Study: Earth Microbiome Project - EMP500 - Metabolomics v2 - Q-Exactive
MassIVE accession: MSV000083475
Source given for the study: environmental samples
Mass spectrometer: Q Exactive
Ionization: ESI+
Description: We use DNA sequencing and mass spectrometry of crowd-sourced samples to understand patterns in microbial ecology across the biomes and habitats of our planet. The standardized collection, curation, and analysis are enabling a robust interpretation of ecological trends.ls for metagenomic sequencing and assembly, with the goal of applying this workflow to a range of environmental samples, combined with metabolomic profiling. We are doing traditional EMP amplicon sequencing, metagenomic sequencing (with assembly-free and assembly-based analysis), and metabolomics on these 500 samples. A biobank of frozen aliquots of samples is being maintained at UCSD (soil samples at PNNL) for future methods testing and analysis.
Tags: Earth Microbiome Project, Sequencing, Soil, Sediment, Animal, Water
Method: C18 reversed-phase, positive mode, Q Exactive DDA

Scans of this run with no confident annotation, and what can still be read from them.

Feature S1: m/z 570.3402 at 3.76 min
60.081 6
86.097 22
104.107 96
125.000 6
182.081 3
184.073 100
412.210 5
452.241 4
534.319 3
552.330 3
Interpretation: A weak lead: LPC 18:1;O3, C26H52NO10P, [M+H]+. Estimated probability 0.95.
Peak assignments: 412.210 C17H35NO8P+ (loss of C9H18O2); 184.073 C5H15NO4P+; 125.000 C2H6O4P+; 104.107 C5H14NO+; 86.097 C5H12N+; 60.081 C3H10N+

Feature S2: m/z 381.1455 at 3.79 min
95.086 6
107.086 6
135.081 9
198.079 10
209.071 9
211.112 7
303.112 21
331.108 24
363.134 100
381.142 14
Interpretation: Candidate ion formulas, none certain: C21H21N2O5+ 0.50. Mass differences fit H2O to 363.134. By mass alone: 135.081 C9H11O+, 107.086 C8H11+, 95.086 C7H11+.

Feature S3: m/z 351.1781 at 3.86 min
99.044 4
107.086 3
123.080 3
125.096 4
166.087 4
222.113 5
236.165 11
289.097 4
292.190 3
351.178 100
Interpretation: Best ion formula, uncertain: C17H28NaO6+. Another ion of the same compound would help confirm this. Estimated probability 0.58.
Peak assignments: 351.178 C17H28NaO6+ (precursor); 125.096 C8H13O+; 123.080 C8H11O+; 107.086 C8H11+; 99.044 C5H7O2+

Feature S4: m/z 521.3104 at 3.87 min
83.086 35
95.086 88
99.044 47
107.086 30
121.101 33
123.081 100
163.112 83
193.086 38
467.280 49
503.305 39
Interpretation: By mass alone: 163.112 C11H15O+, 123.081 C8H11O+, 107.086 C8H11+, 99.044 C5H7O2+, 95.086 C7H11+, 83.086 C6H11+.

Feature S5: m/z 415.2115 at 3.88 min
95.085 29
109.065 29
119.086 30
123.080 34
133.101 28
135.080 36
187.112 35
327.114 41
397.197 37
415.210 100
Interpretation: Best ion formula, uncertain: C24H31O6+. Estimated probability 0.90.
Peak assignments: 415.210 C24H31O6+ (precursor); 187.112 C13H15O+; 135.080 C9H11O+; 123.080 C8H11O+; 119.086 C9H11+; 109.065 C7H9O+; 95.085 C7H11+

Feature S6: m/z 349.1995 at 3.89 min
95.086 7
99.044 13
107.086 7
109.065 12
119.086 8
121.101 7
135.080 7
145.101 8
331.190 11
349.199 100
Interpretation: C20H29O5+; most likely C20H28O5 as [M+H]+. No structure assigned. A better scan would help confirm this. Estimated probability 0.74.
Peak assignments: 349.199 C20H29O5+ (precursor); 331.190 C20H27O4+ (loss of H2O); 135.080 C9H11O+; 119.086 C9H11+; 109.065 C7H9O+; 107.086 C8H11+; 99.044 C5H7O2+; 95.086 C7H11+

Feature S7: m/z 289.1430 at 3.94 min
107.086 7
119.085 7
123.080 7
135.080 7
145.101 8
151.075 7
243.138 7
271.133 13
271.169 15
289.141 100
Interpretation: Mass differences fit H2O to 271.133, CH2O2 to 243.138. By mass alone: 151.075 C9H11O2+, 135.080 C9H11O+, 123.080 C8H11O+, 119.085 C9H11+, 107.086 C8H11+.

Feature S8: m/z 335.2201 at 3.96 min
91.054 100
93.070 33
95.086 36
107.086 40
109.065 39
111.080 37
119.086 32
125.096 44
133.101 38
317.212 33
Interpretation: Best ion formula, uncertain: C18H32NaO4+. A better scan would help confirm this. Estimated probability 0.57.
Peak assignments: 125.096 C8H13O+; 119.086 C9H11+; 111.080 C7H11O+; 109.065 C7H9O+; 107.086 C8H11+; 95.086 C7H11+; 93.070 C7H9+; 91.054 C7H7+

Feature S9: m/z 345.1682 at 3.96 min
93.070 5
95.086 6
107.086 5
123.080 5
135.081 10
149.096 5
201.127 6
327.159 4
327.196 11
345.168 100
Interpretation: Best ion formula, uncertain: C18H26NaO5+. Another ion of the same compound would help confirm this. Estimated probability 0.62.
Peak assignments: 345.168 C18H26NaO5+ (precursor); 201.127 C14H17O+ (loss of C4H9NaO4); 149.096 C10H13O+ (loss of C8H13NaO4); 135.081 C9H11O+; 123.080 C8H11O+; 107.086 C8H11+; 95.086 C7H11+; 93.070 C7H9+

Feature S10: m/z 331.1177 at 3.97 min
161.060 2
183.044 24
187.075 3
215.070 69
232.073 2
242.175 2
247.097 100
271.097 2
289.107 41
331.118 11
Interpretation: Tentatively Diapocynin, COc1cc(C(C)=O)cc(-c2cc(C(C)=O)cc(OC)c2O)c1O (C18H18O6, [M+H]+). Estimated probability 0.55.
Peak assignments: 331.118 C18H19O6+ (precursor); 289.107 C16H17O5+ (loss of C2H2O); 247.097 C14H15O4+ (loss of C4H4O2); 215.070 C13H11O3+ (loss of C5H8O3); 183.044 C12H7O2+ (loss of C6H12O4)
Structure candidates for C18H18O6 [M+H]+, most likely first: Diapocynin, COc1cc(C(C)=O)cc(-c2cc(C(C)=O)cc(OC)c2O)c1O, p=55%; [4-(4-acetyloxy-3-methoxyphenyl)-2-methoxyphenyl] acetate, COc1cc(-c2ccc(OC(C)=O)c(OC)c2)ccc1OC(C)=O, p=17%; not listed, p=28%

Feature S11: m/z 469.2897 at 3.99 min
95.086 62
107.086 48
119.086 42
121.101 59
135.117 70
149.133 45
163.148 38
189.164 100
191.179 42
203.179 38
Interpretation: Candidate ion formulas, none certain: C36H37+ 0.34. By mass alone: 163.148 C12H19+, 149.133 C11H17+, 119.086 C9H11+, 107.086 C8H11+, 95.086 C7H11+.

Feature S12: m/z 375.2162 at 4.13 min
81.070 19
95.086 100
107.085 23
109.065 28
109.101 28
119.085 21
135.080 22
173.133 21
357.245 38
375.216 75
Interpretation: C22H31O5+; most likely C22H30O5 as [M+H]+. No structure assigned. Estimated probability 0.80.
Peak assignments: 375.216 C22H31O5+ (precursor); 135.080 C9H11O+; 119.085 C9H11+; 109.101 C8H13+; 109.065 C7H9O+; 107.085 C8H11+; 95.086 C7H11+; 81.070 C6H9+

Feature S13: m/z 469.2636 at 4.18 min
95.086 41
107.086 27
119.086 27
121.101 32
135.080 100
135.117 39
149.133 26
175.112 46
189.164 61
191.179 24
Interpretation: Candidate ion formulas, none certain: C21H41O11+ 0.52. The first would be C21H40O11 as [M+H]+. Under C21H41O11+: peaks explained: 191.179 C14H23+, 189.164 C14H21+, 175.112 C12H15O+, 149.133 C11H17+, 135.080 C9H11O+, 119.086 C9H11+, 107.086 C8H11+, 95.086 C7H11+.

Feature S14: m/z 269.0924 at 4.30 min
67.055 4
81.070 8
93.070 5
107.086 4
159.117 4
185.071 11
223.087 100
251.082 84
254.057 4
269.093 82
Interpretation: Tentatively 4-oxo-4-(9H-pyrido[3,4-b]indol-1-yl)butanoic acid, O=C(O)CCC(=O)c1nccc2c1[nH]c1ccccc12 (C15H12N2O3, [M+H]+). Estimated probability 0.51.
Peak assignments: 269.093 C15H13N2O3+ (precursor); 251.082 C15H11N2O2+ (loss of H2O); 223.087 C14H11N2O+ (loss of CH2O2); 185.071 C11H9N2O+ (loss of C4H4O2); 93.070 C7H9+ (loss of C8H4N2O3); 67.055 C5H7+
Structure candidates for C15H12N2O3 [M+H]+, most likely first: 4-oxo-4-(9H-pyrido[3,4-b]indol-1-yl)butanoic acid, O=C(O)CCC(=O)c1nccc2c1[nH]c1ccccc12, p=51%; not listed, p=49%

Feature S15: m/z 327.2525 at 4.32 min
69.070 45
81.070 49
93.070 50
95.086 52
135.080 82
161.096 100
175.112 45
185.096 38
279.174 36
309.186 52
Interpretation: Best ion formula, uncertain: C19H35O4+. Estimated probability 0.53.
Peak assignments: 175.112 C12H15O+ (loss of C7H20O3); 161.096 C11H13O+ (loss of C8H22O3); 135.080 C9H11O+ (loss of C10H24O3); 95.086 C7H11+; 93.070 C7H9+; 81.070 C6H9+; 69.070 C5H9+

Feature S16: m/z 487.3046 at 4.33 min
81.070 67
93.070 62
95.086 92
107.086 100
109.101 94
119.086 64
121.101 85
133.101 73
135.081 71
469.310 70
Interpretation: Best ion formula, uncertain: C29H43O6+. Estimated probability 0.74.
Peak assignments: 135.081 C9H11O+; 119.086 C9H11+; 109.101 C8H13+; 107.086 C8H11+; 95.086 C7H11+; 93.070 C7H9+; 81.070 C6H9+

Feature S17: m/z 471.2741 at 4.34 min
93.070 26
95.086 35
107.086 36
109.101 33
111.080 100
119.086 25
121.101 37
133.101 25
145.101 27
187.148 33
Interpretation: Best ion formula, uncertain: C26H40NaO6+. Estimated probability 0.74.
Peak assignments: 187.148 C14H19+; 119.086 C9H11+; 111.080 C7H11O+; 109.101 C8H13+; 107.086 C8H11+; 95.086 C7H11+; 93.070 C7H9+

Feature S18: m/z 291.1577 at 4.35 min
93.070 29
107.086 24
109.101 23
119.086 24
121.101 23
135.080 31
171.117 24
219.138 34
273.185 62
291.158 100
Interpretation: Best ion formula, uncertain: C15H24NaO4+. A better scan would help confirm this. Estimated probability 0.73.
Peak assignments: 291.158 C15H24NaO4+ (precursor); 219.138 C14H19O2+ (loss of CH5NaO2); 171.117 C13H15+ (loss of C2H9NaO4); 135.080 C9H11O+ (loss of C6H13NaO3); 119.086 C9H11+ (loss of C6H13NaO4); 109.101 C8H13+ (loss of C7H11NaO4); 107.086 C8H11+ (loss of C7H13NaO4); 93.070 C7H9+ (loss of C8H15NaO4)

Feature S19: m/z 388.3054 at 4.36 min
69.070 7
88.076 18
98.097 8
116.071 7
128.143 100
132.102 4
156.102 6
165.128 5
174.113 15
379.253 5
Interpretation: A weak lead: CAR 14:0;O, C21H41NO5, [M+H]+. A better scan would help confirm this. Estimated probability 0.64.
Peak assignments: 174.113 C8H16NO3+; 165.128 C11H17O+; 156.102 C8H14NO2+; 132.102 C6H14NO2+; 128.143 C8H18N+; 116.071 C5H10NO2+; 98.097 C6H12N+; 88.076 C4H10NO+; 69.070 C5H9+

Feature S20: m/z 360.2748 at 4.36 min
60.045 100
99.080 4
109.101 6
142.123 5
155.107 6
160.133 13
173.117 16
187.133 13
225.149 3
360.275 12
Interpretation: C19H38NO5+; most likely C19H37NO5 as [M+H]+. No structure assigned. Estimated probability 0.86.
Peak assignments: 360.275 C19H38NO5+ (precursor); 187.133 C10H19O3+ (loss of C9H19NO2); 160.133 C8H18NO2+; 155.107 C9H15O2+; 142.123 C8H16NO+; 109.101 C8H13+; 60.045 C2H6NO+

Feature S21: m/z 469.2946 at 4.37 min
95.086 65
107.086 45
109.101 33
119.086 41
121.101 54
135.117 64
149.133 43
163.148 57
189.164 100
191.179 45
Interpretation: Candidate ion formulas, none certain: C29H41O5+ 0.73. Under C29H41O5+: assigned ions: 191.179 C14H23+, 189.164 C14H21+, 163.148 C12H19+, 149.133 C11H17+, 119.086 C9H11+, 109.101 C8H13+, 107.086 C8H11+, 95.086 C7H11+.

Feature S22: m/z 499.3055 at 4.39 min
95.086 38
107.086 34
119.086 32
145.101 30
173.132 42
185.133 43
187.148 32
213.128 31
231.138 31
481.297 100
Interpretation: The ion is C30H43O6+. Estimated probability 1.00.
Peak assignments: 231.138 C15H19O2+; 213.128 C15H17O+; 187.148 C14H19+; 185.133 C14H17+; 119.086 C9H11+; 107.086 C8H11+; 95.086 C7H11+

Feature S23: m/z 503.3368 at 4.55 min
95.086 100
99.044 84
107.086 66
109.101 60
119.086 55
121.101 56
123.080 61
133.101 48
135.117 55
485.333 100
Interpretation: The ion is C30H47O6+. Estimated probability 0.99.
Peak assignments: 123.080 C8H11O+; 119.086 C9H11+; 109.101 C8H13+; 107.086 C8H11+; 99.044 C5H7O2+; 95.086 C7H11+

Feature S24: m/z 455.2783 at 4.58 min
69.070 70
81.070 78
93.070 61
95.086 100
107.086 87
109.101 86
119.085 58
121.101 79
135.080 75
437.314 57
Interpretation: Best ion formula, uncertain: C28H39O5+. A better scan would help confirm this. Estimated probability 0.77.
Peak assignments: 135.080 C9H11O+; 119.085 C9H11+; 109.101 C8H13+; 107.086 C8H11+; 95.086 C7H11+; 93.070 C7H9+; 81.070 C6H9+; 69.070 C5H9+

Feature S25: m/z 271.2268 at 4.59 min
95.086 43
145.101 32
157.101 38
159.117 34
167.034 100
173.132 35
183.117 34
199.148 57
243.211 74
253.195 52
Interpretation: The ion is C16H31O3+. A better scan would help confirm this.

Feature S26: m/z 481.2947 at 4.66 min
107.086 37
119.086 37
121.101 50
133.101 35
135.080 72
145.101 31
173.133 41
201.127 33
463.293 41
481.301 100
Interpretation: Candidate ion formulas, none certain: C30H41O5+ 0.64. Under C30H41O5+: peaks explained: 201.127 C14H17O+, 135.080 C9H11O+, 119.086 C9H11+, 107.086 C8H11+.

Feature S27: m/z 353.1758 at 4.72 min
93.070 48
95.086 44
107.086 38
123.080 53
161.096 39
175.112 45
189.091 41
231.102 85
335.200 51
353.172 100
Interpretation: Best ion formula, uncertain: C22H25O4+. Another ion of the same compound would help confirm this. Estimated probability 0.86.
Peak assignments: 353.172 C22H25O4+ (precursor); 231.102 C14H15O3+ (loss of C8H10O); 189.091 C12H13O2+ (loss of C10H12O2); 175.112 C12H15O+ (loss of C10H10O3); 161.096 C11H13O+ (loss of C11H12O3); 123.080 C8H11O+; 107.086 C8H11+; 95.086 C7H11+; 93.070 C7H9+

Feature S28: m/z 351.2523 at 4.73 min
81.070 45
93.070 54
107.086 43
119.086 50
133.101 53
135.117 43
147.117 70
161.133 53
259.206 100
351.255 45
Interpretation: C21H35O4+; most likely C21H34O4 as [M+H]+. No structure assigned. Estimated probability 0.93.
Peak assignments: 351.255 C21H35O4+ (precursor); 259.206 C18H27O+ (loss of C3H8O3); 119.086 C9H11+; 107.086 C8H11+; 93.070 C7H9+; 81.070 C6H9+

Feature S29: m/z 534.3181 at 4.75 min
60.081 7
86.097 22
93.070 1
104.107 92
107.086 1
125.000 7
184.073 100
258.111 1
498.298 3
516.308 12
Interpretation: Probably PC 18:2, C26H48NO8P, as [M+H]+. Estimated probability 0.88.
Peak assignments: 516.308 C26H47NO7P+ (loss of H2O); 184.073 C5H15NO4P+; 125.000 C2H6O4P+; 104.107 C5H14NO+; 86.097 C5H12N+; 60.081 C3H10N+

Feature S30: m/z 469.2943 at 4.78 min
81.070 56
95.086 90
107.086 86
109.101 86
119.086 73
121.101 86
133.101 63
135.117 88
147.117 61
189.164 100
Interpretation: Best ion formula, uncertain: C29H41O5+. Estimated probability 0.77.
Peak assignments: 189.164 C14H21+; 119.086 C9H11+; 109.101 C8H13+; 107.086 C8H11+; 95.086 C7H11+; 81.070 C6H9+

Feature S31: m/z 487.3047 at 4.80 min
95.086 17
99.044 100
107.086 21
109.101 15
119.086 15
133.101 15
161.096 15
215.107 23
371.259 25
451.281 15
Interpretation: Best ion formula, uncertain: C29H43O6+. Estimated probability 0.53.
Peak assignments: 371.259 C24H35O3+ (loss of C5H8O3); 215.107 C14H15O2+; 161.096 C11H13O+; 119.086 C9H11+; 109.101 C8H13+; 107.086 C8H11+; 99.044 C5H7O2+; 95.086 C7H11+

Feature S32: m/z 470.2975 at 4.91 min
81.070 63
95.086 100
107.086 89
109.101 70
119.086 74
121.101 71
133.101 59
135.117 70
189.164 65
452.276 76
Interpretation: Best ion formula, uncertain: C22H40N5O6+. The call may need more than this one scan. Estimated probability 0.60.
Peak assignments: 189.164 C14H21+; 119.086 C9H11+; 109.101 C8H13+; 107.086 C8H11+; 95.086 C7H11+; 81.070 C6H9+

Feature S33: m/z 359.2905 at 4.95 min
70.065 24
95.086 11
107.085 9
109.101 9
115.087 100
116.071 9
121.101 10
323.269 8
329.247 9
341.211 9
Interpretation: [M+H]+ of C19H38N2O4; a weak lead is 3-hydroxytetradecanoyl ornithine, CCCCCCCCCCCC(O)CC(=O)NC(CCCN)C(=O)O or something close to it. Likely class: Carboxylic acids and derivatives. Estimated probability 0.53.
Peak assignments: 323.269 C19H35N2O2+ (loss of 2 H2O); 116.071 C5H10NO2+; 115.087 C5H11N2O+; 109.101 C8H13+; 107.085 C8H11+; 95.086 C7H11+; 70.065 C4H8N+
Structure candidates for C19H38N2O4 [M+H]+, most likely first: 3-hydroxytetradecanoyl ornithine, CCCCCCCCCCCC(O)CC(=O)NC(CCCN)C(=O)O, p=53%; not listed, p=47%

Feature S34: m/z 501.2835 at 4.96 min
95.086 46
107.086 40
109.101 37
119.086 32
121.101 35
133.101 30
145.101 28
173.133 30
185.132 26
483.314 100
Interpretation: Best ion formula, uncertain: C29H41O7+. A better scan would help confirm this. Estimated probability 0.83.
Peak assignments: 185.132 C14H17+; 119.086 C9H11+; 109.101 C8H13+; 107.086 C8H11+; 95.086 C7H11+
